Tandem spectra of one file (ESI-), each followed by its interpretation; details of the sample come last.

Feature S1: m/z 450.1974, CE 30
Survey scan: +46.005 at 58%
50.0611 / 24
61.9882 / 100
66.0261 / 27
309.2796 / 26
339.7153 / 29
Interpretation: Candidate ion formulas, none certain: C19H32NO11- (score 0.13, explains 33%). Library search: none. RT 23 s.

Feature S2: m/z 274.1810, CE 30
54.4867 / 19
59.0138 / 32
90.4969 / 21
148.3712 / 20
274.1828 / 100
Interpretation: Best ion formula, uncertain: C17H24NO2-. This scan alone may not settle the call. The spectrum may be mixed. RT 42 s.

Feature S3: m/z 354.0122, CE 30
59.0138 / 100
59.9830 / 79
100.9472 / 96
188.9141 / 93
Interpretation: Likely inorganic or metal-containing ion. Estimated probability 0.65. The spectrum may be mixed. RT 44 s.

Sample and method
Mass spectrometer: Thermo Orbitrap ID-X Tribrid
Preparation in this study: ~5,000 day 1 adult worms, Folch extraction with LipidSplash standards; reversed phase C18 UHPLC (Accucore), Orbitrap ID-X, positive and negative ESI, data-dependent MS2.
Run type: pooled QC
Method: negative mode lipidomics, C18
Sample: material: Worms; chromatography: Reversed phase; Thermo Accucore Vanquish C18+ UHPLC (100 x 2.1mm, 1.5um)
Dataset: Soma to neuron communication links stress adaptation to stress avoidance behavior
